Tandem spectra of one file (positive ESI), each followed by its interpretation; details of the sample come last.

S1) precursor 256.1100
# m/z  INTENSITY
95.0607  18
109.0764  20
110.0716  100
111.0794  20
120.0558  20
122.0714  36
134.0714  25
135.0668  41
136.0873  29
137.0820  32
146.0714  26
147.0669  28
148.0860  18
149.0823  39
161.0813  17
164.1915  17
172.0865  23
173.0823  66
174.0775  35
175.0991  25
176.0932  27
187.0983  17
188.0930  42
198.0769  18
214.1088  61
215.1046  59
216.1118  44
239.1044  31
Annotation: Likely magnesium adduct ion: MgC18H16+. It comes off at 12.0 min.

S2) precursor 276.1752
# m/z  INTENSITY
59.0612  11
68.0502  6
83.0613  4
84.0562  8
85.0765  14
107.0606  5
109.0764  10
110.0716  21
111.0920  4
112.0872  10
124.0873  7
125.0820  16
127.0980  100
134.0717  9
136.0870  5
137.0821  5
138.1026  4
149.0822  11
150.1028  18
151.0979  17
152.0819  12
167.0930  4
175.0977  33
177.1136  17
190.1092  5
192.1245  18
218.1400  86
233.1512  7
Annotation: By mass alone: 85.0765 C4H9N2+, 68.0502 C4H6N+, 59.0612 C2H7N2+. Formula: undetermined. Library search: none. It comes off at 12.1 min.

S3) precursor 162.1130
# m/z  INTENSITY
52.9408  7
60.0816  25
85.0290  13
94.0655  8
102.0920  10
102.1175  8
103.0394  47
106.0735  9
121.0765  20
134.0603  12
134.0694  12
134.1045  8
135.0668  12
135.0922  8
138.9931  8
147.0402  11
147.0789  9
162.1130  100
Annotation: Ion formula C7H16NO3+; adduct and structure open. It comes off at 12.1 min.

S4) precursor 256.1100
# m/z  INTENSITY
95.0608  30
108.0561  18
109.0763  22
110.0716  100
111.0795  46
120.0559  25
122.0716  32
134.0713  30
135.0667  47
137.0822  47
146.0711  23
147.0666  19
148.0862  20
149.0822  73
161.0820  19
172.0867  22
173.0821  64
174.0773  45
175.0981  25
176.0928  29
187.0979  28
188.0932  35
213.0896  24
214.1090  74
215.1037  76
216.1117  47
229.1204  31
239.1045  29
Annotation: Reads as inorganic or metal-containing ion. A better scan would help confirm this. It comes off at 12.1 min.

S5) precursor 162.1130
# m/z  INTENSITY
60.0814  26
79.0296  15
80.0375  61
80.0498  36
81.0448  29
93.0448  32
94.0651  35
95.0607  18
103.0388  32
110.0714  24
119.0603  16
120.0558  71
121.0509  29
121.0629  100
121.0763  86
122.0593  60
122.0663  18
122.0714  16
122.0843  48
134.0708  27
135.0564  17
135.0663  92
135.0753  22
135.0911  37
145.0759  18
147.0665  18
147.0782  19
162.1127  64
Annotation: Ion formula C7H16NO3+; adduct and structure open. A better scan would help confirm this. It comes off at 12.0 min.

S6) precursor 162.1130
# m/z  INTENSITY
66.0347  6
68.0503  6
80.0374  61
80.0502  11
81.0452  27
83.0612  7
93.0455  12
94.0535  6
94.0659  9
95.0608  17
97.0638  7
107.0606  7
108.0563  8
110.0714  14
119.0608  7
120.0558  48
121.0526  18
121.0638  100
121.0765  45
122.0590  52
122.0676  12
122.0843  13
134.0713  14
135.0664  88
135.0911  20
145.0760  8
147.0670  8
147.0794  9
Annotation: Ion formula C7H16NO3+; adduct and structure open. A better scan would help confirm this. It comes off at 12.0 min.

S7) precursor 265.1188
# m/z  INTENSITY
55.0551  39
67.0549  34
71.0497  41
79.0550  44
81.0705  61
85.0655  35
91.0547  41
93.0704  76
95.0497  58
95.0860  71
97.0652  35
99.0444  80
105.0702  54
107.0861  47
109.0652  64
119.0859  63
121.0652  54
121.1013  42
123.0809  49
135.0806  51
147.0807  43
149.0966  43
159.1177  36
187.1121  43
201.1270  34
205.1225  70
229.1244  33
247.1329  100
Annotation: Best ion formula, uncertain: C13H17N2O4+. A better scan would help confirm this. It comes off at 12.1 min.
Peak formulas, by exact mass: 55.0551: C4H7+; 67.0549: C5H7+; 71.0497: C4H7O+; 79.0550: C6H7+; 81.0705: C6H9+; 85.0655: C5H9O+; 91.0547: C7H7+; 93.0704: C7H9+; 95.0497: C6H7O+; 95.0860: C7H11+; 97.0652: C6H9O+; 99.0444: C5H7O2+; 105.0702: C8H9+; 107.0861: C8H11+; 109.0652: C7H9O+; 119.0859: C9H11+; 121.0652: C8H9O+; 121.1013: C9H13+; 123.0809: C8H11O+; 135.0806: C9H11O+; 147.0807: C10H11O+; 149.0966: C10H13O+; 159.1177: C12H15+
Structure candidates for C13H16N2O4 [M+H]+, most likely first: Phenylacetylglutamine, NC(=O)CCC(NC(=O)Cc1ccccc1)C(=O)O (0.17); something else (0.83)

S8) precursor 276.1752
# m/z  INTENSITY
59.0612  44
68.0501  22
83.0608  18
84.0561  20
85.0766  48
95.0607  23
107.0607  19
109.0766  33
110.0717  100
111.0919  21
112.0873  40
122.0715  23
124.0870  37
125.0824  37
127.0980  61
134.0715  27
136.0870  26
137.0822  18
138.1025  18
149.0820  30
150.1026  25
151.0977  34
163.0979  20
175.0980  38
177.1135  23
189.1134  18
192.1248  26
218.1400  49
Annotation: By mass alone: 111.0919 C6H11N2+, 85.0766 C4H9N2+, 83.0608 C4H7N2+, 68.0501 C4H6N+, 59.0612 C2H7N2+. Formula: undetermined. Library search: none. It comes off at 12.0 min.

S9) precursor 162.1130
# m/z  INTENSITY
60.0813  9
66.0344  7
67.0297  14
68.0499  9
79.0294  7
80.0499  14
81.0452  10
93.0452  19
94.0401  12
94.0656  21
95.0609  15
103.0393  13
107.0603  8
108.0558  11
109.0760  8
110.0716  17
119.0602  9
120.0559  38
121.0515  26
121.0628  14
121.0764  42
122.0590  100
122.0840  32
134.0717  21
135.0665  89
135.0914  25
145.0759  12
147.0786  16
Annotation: Ion formula C7H16NO3+; adduct and structure open. A better scan would help confirm this. It comes off at 12.0 min.

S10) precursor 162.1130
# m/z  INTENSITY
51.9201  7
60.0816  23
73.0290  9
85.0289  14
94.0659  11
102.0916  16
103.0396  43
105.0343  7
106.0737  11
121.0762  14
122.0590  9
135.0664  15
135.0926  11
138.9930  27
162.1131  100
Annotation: Ion formula C7H16NO3+; adduct and structure open. A better scan would help confirm this. It comes off at 12.1 min.
Peak formulas, by exact mass: 60.0816: C3H10N+; 73.0290: C3H5O2+; 85.0289: C4H5O2+; 94.0659: C6H8N+; 102.0916: C5H12NO+; 103.0396: C4H7O3+; 162.1131: precursor

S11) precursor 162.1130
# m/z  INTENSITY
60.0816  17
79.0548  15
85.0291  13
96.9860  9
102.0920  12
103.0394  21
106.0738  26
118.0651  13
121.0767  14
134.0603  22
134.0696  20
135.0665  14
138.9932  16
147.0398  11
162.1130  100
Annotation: Ion formula C7H16NO3+; adduct and structure open. It comes off at 12.1 min.

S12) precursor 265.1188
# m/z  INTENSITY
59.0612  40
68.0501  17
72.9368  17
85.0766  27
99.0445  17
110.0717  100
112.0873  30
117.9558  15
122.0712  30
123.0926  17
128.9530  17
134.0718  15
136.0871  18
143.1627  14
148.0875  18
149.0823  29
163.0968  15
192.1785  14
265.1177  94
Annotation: Best ion formula, uncertain: C13H17N2O4+. A better scan would help confirm this. It comes off at 12.0 min.
Peak formulas, by exact mass: 59.0612: C2H7N2+; 68.0501: C4H6N+; 85.0766: C4H9N2+; 99.0445: C5H7O2+; 123.0926: C7H11N2+; 134.0718: C9H10O+•; 148.0875: C10H12O+•; 265.1177: precursor

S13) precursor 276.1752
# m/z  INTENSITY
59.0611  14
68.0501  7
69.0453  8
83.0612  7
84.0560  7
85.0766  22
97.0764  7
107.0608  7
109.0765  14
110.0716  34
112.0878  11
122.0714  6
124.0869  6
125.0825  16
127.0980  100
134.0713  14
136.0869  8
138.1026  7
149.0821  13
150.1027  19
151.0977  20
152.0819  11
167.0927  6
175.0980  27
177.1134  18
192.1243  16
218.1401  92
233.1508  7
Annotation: By mass alone: 97.0764 C5H9N2+, 85.0766 C4H9N2+, 83.0612 C4H7N2+, 69.0453 C3H5N2+, 68.0501 C4H6N+, 59.0611 C2H7N2+. Formula: undetermined. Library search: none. It comes off at 12.0 min.

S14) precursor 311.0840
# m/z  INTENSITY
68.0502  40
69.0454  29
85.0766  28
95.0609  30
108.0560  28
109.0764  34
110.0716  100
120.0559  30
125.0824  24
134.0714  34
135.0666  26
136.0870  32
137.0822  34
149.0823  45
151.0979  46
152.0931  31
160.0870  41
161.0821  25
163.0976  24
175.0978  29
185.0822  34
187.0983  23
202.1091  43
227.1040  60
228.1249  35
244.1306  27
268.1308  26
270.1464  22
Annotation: By mass alone: 109.0764 C6H9N2+, 95.0609 C5H7N2+, 85.0766 C4H9N2+, 69.0454 C3H5N2+, 68.0502 C4H6N+. Formula: undetermined. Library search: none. It comes off at 12.1 min.

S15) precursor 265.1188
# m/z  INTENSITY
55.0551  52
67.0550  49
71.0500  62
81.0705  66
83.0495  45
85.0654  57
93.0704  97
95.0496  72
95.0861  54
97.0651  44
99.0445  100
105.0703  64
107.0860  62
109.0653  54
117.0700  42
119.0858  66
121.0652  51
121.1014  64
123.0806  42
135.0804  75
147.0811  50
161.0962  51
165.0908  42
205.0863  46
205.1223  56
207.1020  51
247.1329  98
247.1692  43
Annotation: Best ion formula, uncertain: C13H17N2O4+. A better scan would help confirm this. It comes off at 12.1 min.
Peak formulas, by exact mass: 55.0551: C4H7+; 67.0550: C5H7+; 71.0500: C4H7O+; 81.0705: C6H9+; 83.0495: C5H7O+; 85.0654: C5H9O+; 93.0704: C7H9+; 95.0496: C6H7O+; 95.0861: C7H11+; 97.0651: C6H9O+; 99.0445: C5H7O2+; 105.0703: C8H9+; 107.0860: C8H11+; 109.0653: C7H9O+; 117.0700: C9H9+; 119.0858: C9H11+; 121.0652: C8H9O+; 121.1014: C9H13+; 123.0806: C8H11O+; 135.0804: C9H11O+; 147.0811: C10H11O+; 161.0962: C11H13O+; 165.0908: C10H13O2+; 205.0863: C12H13O3+; 207.1020: C12H15O3+
Structure candidates for C13H16N2O4 [M+H]+, most likely first: Phenylacetylglutamine, NC(=O)CCC(NC(=O)Cc1ccccc1)C(=O)O (0.17); something else (0.83)

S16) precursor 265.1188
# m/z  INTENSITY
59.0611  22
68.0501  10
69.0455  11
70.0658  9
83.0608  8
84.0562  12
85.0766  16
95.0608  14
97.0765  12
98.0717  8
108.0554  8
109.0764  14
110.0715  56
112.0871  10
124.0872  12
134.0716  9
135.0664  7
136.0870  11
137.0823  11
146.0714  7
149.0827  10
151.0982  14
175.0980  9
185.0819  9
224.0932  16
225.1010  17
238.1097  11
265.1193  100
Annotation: Best ion formula, uncertain: C13H17N2O4+. A better scan would help confirm this. It comes off at 12.0 min.
Peak formulas, by exact mass: 59.0611: C2H7N2+; 68.0501: C4H6N+; 69.0455: C3H5N2+; 70.0658: C4H8N+; 83.0608: C4H7N2+; 85.0766: C4H9N2+; 95.0608: C5H7N2+; 97.0765: C5H9N2+; 109.0764: C6H9N2+; 134.0716: C9H10O+•; 135.0664: C5H11O4+; 149.0827: C9H11NO+•; 151.0982: C9H13NO+•; 175.0980: C11H13NO+•; 185.0819: C9H13O4+; 224.0932: C11H14NO4+; 225.1010: C11H15NO4+•; 265.1193: precursor

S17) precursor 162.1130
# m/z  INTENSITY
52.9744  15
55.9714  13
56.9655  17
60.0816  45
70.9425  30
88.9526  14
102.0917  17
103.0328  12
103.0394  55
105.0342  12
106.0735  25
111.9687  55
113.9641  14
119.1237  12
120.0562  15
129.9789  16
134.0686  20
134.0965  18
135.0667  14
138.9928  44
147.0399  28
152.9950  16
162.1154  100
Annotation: Best ion formula, uncertain: C7H16NO3+. It comes off at 12.1 min.

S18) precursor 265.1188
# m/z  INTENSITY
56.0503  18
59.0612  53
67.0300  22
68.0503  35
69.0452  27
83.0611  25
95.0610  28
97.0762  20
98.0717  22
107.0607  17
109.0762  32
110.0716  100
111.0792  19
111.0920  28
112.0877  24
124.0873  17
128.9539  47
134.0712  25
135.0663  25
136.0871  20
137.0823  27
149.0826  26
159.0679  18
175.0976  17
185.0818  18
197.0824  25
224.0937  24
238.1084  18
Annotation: Best ion formula, uncertain: C13H17N2O4+. A better scan would help confirm this. It comes off at 12.1 min.
Peak formulas, by exact mass: 56.0503: C3H6N+; 59.0612: C2H7N2+; 67.0300: C3H3N2+; 68.0503: C4H6N+; 69.0452: C3H5N2+; 83.0611: C4H7N2+; 95.0610: C5H7N2+; 97.0762: C5H9N2+; 107.0607: C6H7N2+; 109.0762: C6H9N2+; 111.0920: C6H11N2+; 135.0663: C5H11O4+; 149.0826: C9H11NO+•; 159.0679: C10H9NO+•; 185.0818: C9H13O4+; 197.0824: C10H13O4+; 238.1084: C12H16NO4+

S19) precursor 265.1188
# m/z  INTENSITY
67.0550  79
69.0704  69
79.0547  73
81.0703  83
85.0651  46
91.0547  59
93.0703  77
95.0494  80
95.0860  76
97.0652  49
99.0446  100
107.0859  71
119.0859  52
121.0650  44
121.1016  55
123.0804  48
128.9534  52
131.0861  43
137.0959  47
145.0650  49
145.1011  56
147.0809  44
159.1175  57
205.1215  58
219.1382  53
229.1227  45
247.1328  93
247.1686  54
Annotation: Best ion formula, uncertain: C13H17N2O4+. A better scan would help confirm this. It comes off at 12.1 min.
Peak formulas, by exact mass: 67.0550: C5H7+; 69.0704: C5H9+; 79.0547: C6H7+; 81.0703: C6H9+; 85.0651: C5H9O+; 91.0547: C7H7+; 93.0703: C7H9+; 95.0494: C6H7O+; 95.0860: C7H11+; 97.0652: C6H9O+; 99.0446: C5H7O2+; 107.0859: C8H11+; 119.0859: C9H11+; 121.0650: C8H9O+; 121.1016: C9H13+; 123.0804: C8H11O+; 131.0861: C10H11+; 137.0959: C9H13O+; 145.0650: C10H9O+; 145.1011: C11H13+; 147.0809: C10H11O+; 159.1175: C12H15+

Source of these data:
Source given for the study: chemicals
Mass spectrometer: Q Exactive Plus
Setting: Metal surface
Dose: 0.01 uM
Material: hydroxybupropion
Time: 2880 min
Study: Swabbing Project Massive Documents data
